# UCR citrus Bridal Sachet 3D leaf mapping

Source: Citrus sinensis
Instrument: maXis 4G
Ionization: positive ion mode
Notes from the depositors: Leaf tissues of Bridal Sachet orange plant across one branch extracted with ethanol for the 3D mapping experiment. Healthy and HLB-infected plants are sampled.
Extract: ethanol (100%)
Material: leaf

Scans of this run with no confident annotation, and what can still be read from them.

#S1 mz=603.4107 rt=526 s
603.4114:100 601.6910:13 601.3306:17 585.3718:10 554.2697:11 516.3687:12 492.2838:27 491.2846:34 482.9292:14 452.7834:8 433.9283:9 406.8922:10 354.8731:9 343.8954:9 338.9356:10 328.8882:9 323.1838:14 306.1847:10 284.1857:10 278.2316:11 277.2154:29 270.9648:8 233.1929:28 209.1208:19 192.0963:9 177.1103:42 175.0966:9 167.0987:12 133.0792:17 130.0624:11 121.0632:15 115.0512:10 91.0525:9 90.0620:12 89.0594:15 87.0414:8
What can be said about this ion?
Ion formula probably C32H59O10+. This scan alone may not settle the call.

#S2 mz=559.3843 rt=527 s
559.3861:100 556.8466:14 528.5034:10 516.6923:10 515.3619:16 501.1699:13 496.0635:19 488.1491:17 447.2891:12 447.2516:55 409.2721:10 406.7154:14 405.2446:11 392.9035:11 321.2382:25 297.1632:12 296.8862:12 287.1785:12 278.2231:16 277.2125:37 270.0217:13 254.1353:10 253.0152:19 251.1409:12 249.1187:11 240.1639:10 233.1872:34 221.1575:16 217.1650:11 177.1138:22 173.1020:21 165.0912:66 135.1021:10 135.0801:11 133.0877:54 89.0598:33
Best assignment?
Ion formula probably C30H55O9+.

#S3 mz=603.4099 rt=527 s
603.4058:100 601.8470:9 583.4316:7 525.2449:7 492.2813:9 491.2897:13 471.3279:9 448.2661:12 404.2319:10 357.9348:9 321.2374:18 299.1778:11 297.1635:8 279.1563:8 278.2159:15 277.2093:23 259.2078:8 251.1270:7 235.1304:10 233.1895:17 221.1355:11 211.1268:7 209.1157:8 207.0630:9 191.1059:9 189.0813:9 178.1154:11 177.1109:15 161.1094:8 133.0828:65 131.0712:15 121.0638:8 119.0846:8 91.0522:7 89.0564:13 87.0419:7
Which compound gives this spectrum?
Ion formula probably C32H59O10+. This scan alone may not settle the call.

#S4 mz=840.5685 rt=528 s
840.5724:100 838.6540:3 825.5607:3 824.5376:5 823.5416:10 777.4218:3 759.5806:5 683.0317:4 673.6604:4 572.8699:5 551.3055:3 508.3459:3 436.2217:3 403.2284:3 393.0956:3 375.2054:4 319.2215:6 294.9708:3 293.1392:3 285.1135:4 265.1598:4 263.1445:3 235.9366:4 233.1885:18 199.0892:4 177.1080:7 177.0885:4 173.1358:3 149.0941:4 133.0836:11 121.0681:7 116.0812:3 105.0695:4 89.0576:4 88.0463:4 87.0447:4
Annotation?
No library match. Formula: undetermined. Mass differences fit NH3 to 823.5416. Small ions: 105.0695 C8H9+, 87.0447 C4H7O2+.

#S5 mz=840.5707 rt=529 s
840.5693:100[C42H82NO15+ (precursor)] 837.0409:2 824.5490:4 824.5026:5 823.5311:11[C42H79O15+ (loss of NH3)] 746.4875:2[C35H72NO15+ (loss of C7H10)] 729.2847:2 639.7994:2 602.9854:2 479.2450:2[C22H39O11+] 397.2508:2[C29H33O+] 376.2101:3[C21H30NO5+] 365.2788:2 288.1502:2 277.2108:3 276.1418:2[C12H22NO6+] 275.2286:2 233.1898:13[C16H25O+] 221.1421:3 211.1331:3[C12H19O3+] 193.1186:2 177.1358:2 177.1134:4 175.1106:2[C12H15O+] 171.0598:3 167.0059:2 165.0922:2 163.1031:2 163.0759:2[C10H11O2+] 149.0970:3[C10H13O+] 147.0796:5[C10H11O+] 133.0866:6[C6H13O3+] 122.0715:2 91.0529:2[C7H7+] 89.0617:3 87.0429:2[C4H7O2+]
What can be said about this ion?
Ion formula probably C42H82NO15+. The call may need more than this one scan. Estimated probability 0.53.

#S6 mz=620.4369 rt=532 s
620.4353:100[C32H62NO10+ (precursor)] 604.4114:9 604.3632:2 603.4080:29[C32H59O10+ (loss of NH3)] 596.3342:2 575.3083:1 560.4049:1 559.3962:2 553.2958:1 491.2765:3 404.8906:1 327.1991:2[C14H31O8+] 323.2517:1 322.2444:2 321.2479:3 309.1884:1[C14H29O7+] 303.2456:1 278.2151:2 277.2142:12[C18H29O2+] 265.1604:1 239.1465:2[C10H23O6+] 234.1935:6 233.1898:17[C16H25O+] 221.1495:2 217.1668:2 209.1125:1 191.1280:2[C9H19O4+] 177.1175:5 176.9208:1 168.1059:1 165.0883:4 147.0626:1 133.0850:11[C6H13O3+] 121.0635:3[C8H9O+] 107.0638:1 89.0597:12[C4H9O2+]
Best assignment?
[M+NH4]+ of C32H58O10; best candidate, uncertain: Igepal CA, CC(C)(C)CC(C)(C)c1ccc(OCCOCCOCCOCCOCCOCCOCCOCCOCCO)cc1. Estimated probability 0.56.
Chance of each structure for C32H58O10 [M+NH4]+: Igepal CA, CC(C)(C)CC(C)(C)c1ccc(OCCOCCOCCOCCOCCOCCOCCOCCOCCO)cc1 56%; CCCCCCCCc1ccc(OCCOCCOCCOCCOCCOCCOCCOCCOCCO)cc1 13%; something else 31%

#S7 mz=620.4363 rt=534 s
620.4374:100[C32H62NO10+ (precursor)] 616.2972:1 605.4203:3 604.4109:10 603.4102:31[C32H59O10+ (loss of NH3)] 516.3694:1 491.2827:3[C24H43O10+ (loss of C8H19N)] 377.2025:1 372.7136:1 365.2677:2 342.1669:1 323.1062:1 321.2421:4[C20H33O3+] 297.1740:1 278.2236:2 277.2128:16[C18H29O2+] 259.2059:2[C18H27O+] 234.1952:3 233.1902:13[C16H25O+] 232.1104:1 222.1473:1 221.1348:2 211.1319:2[C12H19O3+] 209.1154:2[C12H17O3+] 207.1345:1 189.0872:2 178.1136:1 177.1144:4 166.0906:1 165.0904:4[C10H13O2+] 149.1026:2 133.0843:14[C6H13O3+] 131.0648:1 119.0833:1 89.0588:9[C4H9O2+] 89.0394:2[C7H5+]
What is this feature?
[M+NH4]+ of C32H58O10; best candidate, uncertain: Igepal CA, CC(C)(C)CC(C)(C)c1ccc(OCCOCCOCCOCCOCCOCCOCCOCCOCCO)cc1. Estimated probability 0.57.
Chance of each structure for C32H58O10 [M+NH4]+: Igepal CA, CC(C)(C)CC(C)(C)c1ccc(OCCOCCOCCOCCOCCOCCOCCOCCOCCO)cc1 57%; CCCCCCCCc1ccc(OCCOCCOCCOCCOCCOCCOCCOCCOCCO)cc1 13%; something else 30%

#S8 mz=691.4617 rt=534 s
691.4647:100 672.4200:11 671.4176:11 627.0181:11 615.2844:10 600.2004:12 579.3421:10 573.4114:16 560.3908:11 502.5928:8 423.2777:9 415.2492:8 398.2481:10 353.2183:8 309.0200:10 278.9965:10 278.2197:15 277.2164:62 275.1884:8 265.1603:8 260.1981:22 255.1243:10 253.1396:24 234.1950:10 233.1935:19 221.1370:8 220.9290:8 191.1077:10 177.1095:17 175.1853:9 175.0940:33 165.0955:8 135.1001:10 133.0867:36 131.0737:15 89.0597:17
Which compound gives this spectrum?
Ion formula probably C36H67O12+.

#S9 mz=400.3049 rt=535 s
385.2053:3 384.2744:13[C21H38NO5+ (loss of CH4)] 383.2832:30 323.9113:6 321.2453:5 306.9737:3 273.1655:5 272.1580:11 271.1537:100[C14H23O5+ (loss of C8H19N)] 263.1933:8 261.1291:5 234.1810:7 233.2058:7 209.1149:8[C12H17O3+ (loss of C10H25NO2)] 206.0435:8 177.1123:7 165.0889:7[C10H13O2+] 147.0887:6 121.0611:34 89.0360:5
Best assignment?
[M+NH4]+ of C22H38O5; best candidate, uncertain: Triton X-45(n=4), CC(C)(C)CC(C)(C)c1ccc(OCCOCCOCCOCCO)cc1. This scan alone may not settle the call. Estimated probability 0.52.
Chance of each structure for C22H38O5 [M+NH4]+: Triton X-45(n=4), CC(C)(C)CC(C)(C)c1ccc(OCCOCCOCCOCCO)cc1 52%; something else 48%

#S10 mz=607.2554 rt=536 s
607.2527:100[C35H35N4O6+ (precursor)] 604.4199:7 603.3762:2 580.2615:8 579.2614:5[C34H35N4O5+ (loss of CO)] 559.3850:2 548.2363:5 547.2344:27[C33H31N4O4+ (loss of C2H4O2)] 520.2440:4 519.2360:8[C32H31N4O3+ (loss of C3H4O3)] 519.1957:3[C31H27N4O4+ (loss of C4H8O2)] 491.2111:8[C28H31N2O6+ (loss of C7H4N2)] 476.2157:2 474.2095:8 462.2022:4 461.2270:3 460.1833:3 447.2188:7 446.2064:8 445.1768:2 433.2066:4 432.1954:4[C30H26NO2+ (loss of C5H9N3O4)] 419.2176:5 418.2270:2[C29H28N3+ (loss of C6H7NO6)] 417.1959:3[C29H25N2O+ (loss of C6H10N2O5)] 417.1662:3 415.1597:4 406.2043:2 405.2045:3 391.0649:2[C19H11N4O6+] 364.1924:2 322.2422:4 277.2176:4 233.1890:3[C16H25O+] 166.0889:3 134.0878:2
What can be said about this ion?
Ion formula probably C35H35N4O6+. This scan alone may not settle the call. Estimated probability 0.79.

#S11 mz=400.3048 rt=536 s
400.2991:10 385.2834:5 384.2937:9 383.2777:63[C22H39O5+ (loss of NH3)] 378.8807:7 363.2533:7 330.9339:7 309.0881:8 277.2048:14 273.1575:7 271.1539:100[C14H23O5+ (loss of C8H19N)] 253.8147:8 248.8350:7 234.2030:9 232.9374:10 225.1830:10[C14H25O2+ (loss of C8H17NO3)] 211.1225:8 165.0893:11[C10H13O2+] 147.0778:8 133.0885:17 128.9517:7 121.0623:24 113.1326:7[C8H17+] 107.0708:9[C4H11O3+] 103.0538:10[C8H7+] 93.0324:11[C6H5O+] 89.0585:37
Identity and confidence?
[M+NH4]+ of C22H38O5; best candidate, uncertain: Triton X-45(n=4), CC(C)(C)CC(C)(C)c1ccc(OCCOCCOCCOCCO)cc1. Estimated probability 0.63.
Chance of each structure for C22H38O5 [M+NH4]+: Triton X-45(n=4), CC(C)(C)CC(C)(C)c1ccc(OCCOCCOCCOCCO)cc1 63%; CCCCCC(C)(C)c1ccc(OCCOCCOCCOCCO)cc1 3%; something else 34%

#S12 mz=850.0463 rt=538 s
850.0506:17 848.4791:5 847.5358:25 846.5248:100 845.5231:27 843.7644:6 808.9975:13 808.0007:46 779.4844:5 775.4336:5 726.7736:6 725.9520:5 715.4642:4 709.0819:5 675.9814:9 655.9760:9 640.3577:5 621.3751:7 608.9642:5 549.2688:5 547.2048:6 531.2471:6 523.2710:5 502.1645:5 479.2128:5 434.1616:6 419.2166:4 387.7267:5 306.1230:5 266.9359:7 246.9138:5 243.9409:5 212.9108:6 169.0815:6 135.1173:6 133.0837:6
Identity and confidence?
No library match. Formula: undetermined. Mass differences fit C3H6 to 808.0007. Small ions: 135.1173 C10H15+.

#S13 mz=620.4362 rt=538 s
620.4355:100[C32H62NO10+ (precursor)] 605.4245:2 604.4172:12 604.3777:4 603.4103:39[C32H59O10+ (loss of NH3)] 577.1617:1 560.3976:3 542.0913:1 491.2938:2 419.2452:2 397.2505:2 321.2380:3 278.2136:4 277.2147:11[C18H29O2+] 259.2122:1 255.1593:1 239.0399:1 234.1940:2 233.1879:14[C16H25O+] 221.1364:2[C10H21O5+] 220.1482:1 209.1149:5[C12H17O3+] 207.1326:2 193.1175:3 177.1151:4 166.0993:1 165.0904:7[C10H13O2+] 149.0904:2 147.0789:5[C10H11O+] 133.0840:12[C6H13O3+] 121.0641:4[C8H9O+] 90.0623:3 89.0587:11[C4H9O2+] 89.0341:1 87.0424:1
What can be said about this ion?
[M+NH4]+ of C32H58O10; best candidate, uncertain: Igepal CA, CC(C)(C)CC(C)(C)c1ccc(OCCOCCOCCOCCOCCOCCOCCOCCOCCO)cc1. Estimated probability 0.58.
Chance of each structure for C32H58O10 [M+NH4]+: Igepal CA, CC(C)(C)CC(C)(C)c1ccc(OCCOCCOCCOCCOCCOCCOCCOCCOCCO)cc1 58%; CCCCCCCCc1ccc(OCCOCCOCCOCCOCCOCCOCCOCCOCCO)cc1 13%; something else 29%

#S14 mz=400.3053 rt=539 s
400.3112:19 384.2798:7 383.2727:70 367.8740:8 303.1818:8 278.2161:11 274.0092:6 272.1573:12 271.1529:100[C14H23O5+ (loss of C8H19N)] 194.9642:10 166.0929:17 165.0931:7 147.0735:11 139.0710:11 133.0845:15 121.0629:39[C8H9O+] 113.1318:9[C8H17+] 90.0659:9 89.0585:37
Annotation?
Composition C22H42NO5+; not identified further. This scan alone may not settle the call. Estimated probability 0.95.

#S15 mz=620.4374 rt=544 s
620.4358:100[C32H62NO10+ (precursor)] 605.4302:4 604.4125:7 603.4102:34[C32H59O10+ (loss of NH3)] 553.2911:1 543.2191:1 491.2852:4[C24H43O10+ (loss of C8H19N)] 391.1969:1 321.2466:2 304.2286:1 303.2361:1 278.2215:2 277.2138:10[C18H29O2+] 265.1666:1 259.2047:2[C18H27O+] 254.1454:1 234.1934:3 233.1884:6[C16H25O+] 200.0982:1 178.1115:2 177.1179:5 165.0894:6[C10H13O2+] 163.1060:1 161.0977:2 150.0670:1 147.0814:6[C10H11O+] 135.0784:2[C9H11O+] 133.0847:11[C6H13O3+] 132.0727:1 121.0655:3[C8H9O+] 117.0852:1 93.0760:1 89.0587:3[C4H9O2+]
Which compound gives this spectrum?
[M+NH4]+ of C32H58O10; best candidate, uncertain: Igepal CA, CC(C)(C)CC(C)(C)c1ccc(OCCOCCOCCOCCOCCOCCOCCOCCOCCO)cc1. Estimated probability 0.56.
Chance of each structure for C32H58O10 [M+NH4]+: Igepal CA, CC(C)(C)CC(C)(C)c1ccc(OCCOCCOCCOCCOCCOCCOCCOCCOCCO)cc1 56%; CCCCCCCCc1ccc(OCCOCCOCCOCCOCCOCCOCCOCCOCCO)cc1 13%; something else 31%

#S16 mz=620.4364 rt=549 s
620.4386:100[C32H62NO10+ (precursor)] 604.4634:1 604.4092:12 603.4092:28[C32H59O10+ (loss of NH3)] 529.0212:1 491.3159:1[C25H47O9+ (loss of C7H15NO)] 491.2746:6 397.2284:1 377.9557:1 321.2361:2 279.2322:1[C18H31O2+] 279.1497:2 278.2213:4 277.2136:10[C18H29O2+] 255.1589:1[C14H23O4+] 247.2074:2 234.1927:3 233.1880:16[C16H25O+] 209.1146:4[C12H17O3+] 199.0894:3 178.1120:1 177.1101:12[C8H17O4+] 175.0945:2[C8H15O4+] 167.1010:1 166.0837:1 165.0890:5[C10H13O2+] 155.0672:1 148.0853:1 147.0767:4 136.0889:2 134.0880:2 133.0843:11[C6H13O3+] 121.0629:7[C8H9O+] 117.0862:1 89.0587:5[C4H9O2+] 87.0440:3[C4H7O2+]
Which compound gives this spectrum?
[M+NH4]+ of C32H58O10; best candidate, uncertain: Igepal CA, CC(C)(C)CC(C)(C)c1ccc(OCCOCCOCCOCCOCCOCCOCCOCCOCCO)cc1. Estimated probability 0.56.
Chance of each structure for C32H58O10 [M+NH4]+: Igepal CA, CC(C)(C)CC(C)(C)c1ccc(OCCOCCOCCOCCOCCOCCOCCOCCOCCO)cc1 56%; CCCCCCCCc1ccc(OCCOCCOCCOCCOCCOCCOCCOCCOCCO)cc1 13%; something else 31%
